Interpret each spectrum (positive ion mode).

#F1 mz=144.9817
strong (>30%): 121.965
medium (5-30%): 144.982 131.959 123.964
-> Likely inorganic or metal-containing ion. (p = 0.80). It comes off at 602 s.

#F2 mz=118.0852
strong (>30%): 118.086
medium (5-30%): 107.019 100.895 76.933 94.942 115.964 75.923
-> Best ion formula, uncertain: C5H12NO2+. It comes off at 604 s.

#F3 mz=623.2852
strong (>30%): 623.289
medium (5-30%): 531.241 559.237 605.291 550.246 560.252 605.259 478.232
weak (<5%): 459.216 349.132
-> Best ion formula, uncertain: C36H39N4O6+. A better scan would help confirm this. (p = 0.79). It comes off at 606 s.
Fragment ions: m/z 349.132 C24H17N2O+; m/z 478.232 C27H32N3O5+; m/z 531.241 C33H31N4O3+ (loss of C3H8O3); m/z 559.237 C34H31N4O4+ (loss of C2H8O2); m/z 560.252 C35H34N3O4+ (loss of CH5NO2); m/z 623.289 precursor

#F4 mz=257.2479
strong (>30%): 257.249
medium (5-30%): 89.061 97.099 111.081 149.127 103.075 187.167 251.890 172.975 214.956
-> Best ion formula, uncertain: C16H33O2+. It comes off at 608 s.

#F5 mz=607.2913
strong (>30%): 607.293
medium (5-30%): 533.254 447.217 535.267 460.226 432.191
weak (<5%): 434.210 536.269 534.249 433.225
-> Best ion formula, uncertain: C36H39N4O5+. (p = 0.53). It comes off at 618 s.
Chance of each structure for C36H38N4O5 [M+H]+: C=CC1=C(C)C2=NC1=Cc1[nH]c(c(=C(C)O)c1C)=CC1=NC(=CC3=NC(=C2)C(C)=C3CCC(=O)OC)C(CCC(=O)OC)=C1C (15%); C=CC1=C(C)C2=NC1=CC1=NC(=CC3=NC(=Cc4[nH]c(c(=C(C)O)c4C)=C2)C(C)=C3CCC(=O)OC)C(CCC(=O)OC)=C1C (8%); C=Cc1c(C)c2cc3[nH]c(c(C)c3C=C)c(=O)c3nc(cc4[nH]c(cc1[nH]2)c(C)c4CCC(=O)OC)C(CCC(=O)OC)=C3C (5%); none of these (72%)
Fragment ions: m/z 460.226 C32H30NO2+; m/z 533.254 C33H33N4O3+ (loss of C3H6O2); m/z 535.267 C33H35N4O3+ (loss of C3H4O2); m/z 607.293 precursor

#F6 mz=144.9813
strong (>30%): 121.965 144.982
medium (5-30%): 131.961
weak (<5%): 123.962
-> Likely inorganic or metal-containing ion. (p = 0.80). It comes off at 636 s.

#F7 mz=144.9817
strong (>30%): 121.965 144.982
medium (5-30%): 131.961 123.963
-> Likely inorganic or metal-containing ion. (p = 0.80). It comes off at 658 s.

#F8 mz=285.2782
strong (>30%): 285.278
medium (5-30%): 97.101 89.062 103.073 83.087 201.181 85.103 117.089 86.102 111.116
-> Composition C18H37O2+; not identified further. It comes off at 667 s.

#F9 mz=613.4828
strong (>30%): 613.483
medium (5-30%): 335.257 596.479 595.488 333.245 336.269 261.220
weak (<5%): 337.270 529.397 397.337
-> C39H65O5+; most likely C39H64O5 as [M+H]+. No structure assigned. It comes off at 677 s.

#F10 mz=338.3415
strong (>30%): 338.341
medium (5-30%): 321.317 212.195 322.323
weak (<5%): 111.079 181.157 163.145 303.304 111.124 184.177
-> Composition C22H44NO+; not identified further. It comes off at 683 s.

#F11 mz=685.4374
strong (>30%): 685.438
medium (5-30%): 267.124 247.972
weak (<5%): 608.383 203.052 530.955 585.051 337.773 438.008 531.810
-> Composition C42H63NaO4P+; not identified further. Another ion of the same compound would help confirm this. It comes off at 691 s.

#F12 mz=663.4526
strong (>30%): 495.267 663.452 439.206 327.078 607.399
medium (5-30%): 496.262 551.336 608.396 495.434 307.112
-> C42H64O4P+; most likely C42H63O4P as [M+H]+. No structure assigned. It comes off at 692 s.

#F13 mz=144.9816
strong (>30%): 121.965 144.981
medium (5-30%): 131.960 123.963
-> Likely inorganic or metal-containing ion. (p = 0.80). It comes off at 692 s.

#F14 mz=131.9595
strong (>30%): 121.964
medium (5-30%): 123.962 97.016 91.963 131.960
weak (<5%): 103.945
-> Likely inorganic or metal-containing ion. A better scan would help confirm this. (p = 0.51). It comes off at 700 s.

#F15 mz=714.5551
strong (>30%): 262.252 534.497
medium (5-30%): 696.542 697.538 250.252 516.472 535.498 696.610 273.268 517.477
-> A weak lead: HexCer 34:2;O3, C40H75NO9, [M+H]+. (p = 0.57). It comes off at 703 s.
Fragment ions: m/z 250.252 C17H32N+; m/z 262.252 C18H32N+; m/z 696.542 C40H74NO8+ (loss of H2O)

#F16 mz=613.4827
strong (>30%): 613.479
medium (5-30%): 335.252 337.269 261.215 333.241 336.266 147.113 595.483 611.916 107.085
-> Best ion formula, uncertain: C39H65O5+. It comes off at 730 s.

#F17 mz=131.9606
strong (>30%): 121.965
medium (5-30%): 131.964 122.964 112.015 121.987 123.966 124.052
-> Likely inorganic or metal-containing ion. A better scan would help confirm this. (p = 0.71). It comes off at 732 s.

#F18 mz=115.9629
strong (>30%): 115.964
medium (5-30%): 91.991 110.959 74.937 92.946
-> Likely inorganic or metal-containing ion. A better scan would help confirm this. (p = 0.77). It comes off at 741 s.

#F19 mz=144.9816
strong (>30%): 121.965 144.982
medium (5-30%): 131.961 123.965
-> Likely inorganic or metal-containing ion. (p = 0.80). It comes off at 746 s.

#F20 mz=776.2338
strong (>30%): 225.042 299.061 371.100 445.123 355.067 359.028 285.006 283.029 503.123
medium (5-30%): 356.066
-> Likely siloxane background ion. A better scan would help confirm this. (p = 0.93). It comes off at 766 s.

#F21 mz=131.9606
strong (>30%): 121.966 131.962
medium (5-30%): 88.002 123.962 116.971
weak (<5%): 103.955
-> Likely inorganic or metal-containing ion. A better scan would help confirm this. (p = 0.60). It comes off at 767 s.

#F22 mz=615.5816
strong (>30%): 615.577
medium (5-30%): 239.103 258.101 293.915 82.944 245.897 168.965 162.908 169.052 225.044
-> Best ion formula, uncertain: C38H76N2NaO2+. Another ion of the same compound would help confirm this. It comes off at 782 s.

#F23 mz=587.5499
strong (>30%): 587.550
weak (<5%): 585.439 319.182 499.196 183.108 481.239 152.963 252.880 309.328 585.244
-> Composition C36H72N2NaO2+; not identified further. Another ion of the same compound would help confirm this. It comes off at 786 s.

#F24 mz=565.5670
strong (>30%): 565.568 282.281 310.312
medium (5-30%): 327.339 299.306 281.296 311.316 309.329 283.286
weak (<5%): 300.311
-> [M+H]+ of C36H72N2O2; probably N-[2-(hexadecanoylamino)ethyl]octadecanamide, CCCCCCCCCCCCCCCCCC(=O)NCCNC(=O)CCCCCCCCCCCCCCC or a near isomer. (p = 0.73). It comes off at 790 s.
Chance of each structure for C36H72N2O2 [M+H]+: N-[2-(hexadecanoylamino)ethyl]octadecanamide, CCCCCCCCCCCCCCCCCC(=O)NCCNC(=O)CCCCCCCCCCCCCCC (73%); none of these (27%)
Fragment ions: m/z 281.296 C18H37N2+; m/z 282.281 C18H36NO+; m/z 299.306 C18H39N2O+; m/z 310.312 C20H40NO+; m/z 327.339 C20H43N2O+; m/z 565.568 precursor

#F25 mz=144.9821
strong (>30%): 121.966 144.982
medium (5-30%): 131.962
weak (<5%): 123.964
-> Likely inorganic or metal-containing ion. (p = 0.80). It comes off at 813 s.

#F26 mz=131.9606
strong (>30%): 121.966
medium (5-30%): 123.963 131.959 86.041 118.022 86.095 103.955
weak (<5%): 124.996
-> Likely inorganic or metal-containing ion. A better scan would help confirm this. (p = 0.74). It comes off at 819 s.

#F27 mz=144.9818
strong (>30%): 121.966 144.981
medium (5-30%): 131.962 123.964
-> Likely inorganic or metal-containing ion. (p = 0.80). It comes off at 841 s.

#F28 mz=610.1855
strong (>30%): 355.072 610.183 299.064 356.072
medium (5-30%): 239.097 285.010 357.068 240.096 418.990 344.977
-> Likely siloxane background ion. (p = 0.95). It comes off at 861 s.

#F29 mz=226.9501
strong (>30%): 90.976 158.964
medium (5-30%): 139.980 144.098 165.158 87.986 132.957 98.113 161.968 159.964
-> Reads as salt cluster ion (C3HO4F3Na3+). A better scan would help confirm this. (p = 0.95). It comes off at 873 s.

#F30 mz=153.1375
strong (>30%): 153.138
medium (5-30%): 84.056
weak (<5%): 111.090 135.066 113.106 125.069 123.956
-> Best ion formula, uncertain: C9H17N2+. A better scan would help confirm this. It comes off at 874 s.

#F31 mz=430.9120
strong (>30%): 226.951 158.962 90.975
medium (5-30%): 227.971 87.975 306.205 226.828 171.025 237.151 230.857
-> Likely inorganic or metal-containing ion. (p = 0.80). It comes off at 874 s.

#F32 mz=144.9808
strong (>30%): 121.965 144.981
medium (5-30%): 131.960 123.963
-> Likely inorganic or metal-containing ion. (p = 0.80). It comes off at 875 s.

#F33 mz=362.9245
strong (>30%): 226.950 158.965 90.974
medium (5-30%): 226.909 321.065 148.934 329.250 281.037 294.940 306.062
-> Likely inorganic or metal-containing ion. (p = 0.80). It comes off at 876 s.

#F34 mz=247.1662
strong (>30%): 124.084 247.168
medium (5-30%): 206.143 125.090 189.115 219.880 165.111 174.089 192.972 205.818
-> Composition C12H19N6+; not identified further. A better scan would help confirm this. Much of the strong signal is not assigned to this ion. It comes off at 879 s.

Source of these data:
Source: Citrus medica
MS platform: maXis 4G
Preparation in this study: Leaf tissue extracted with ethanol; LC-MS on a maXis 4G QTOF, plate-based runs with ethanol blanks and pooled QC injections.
Extract: ethanol
Material: leaf
Strain: Citron
Data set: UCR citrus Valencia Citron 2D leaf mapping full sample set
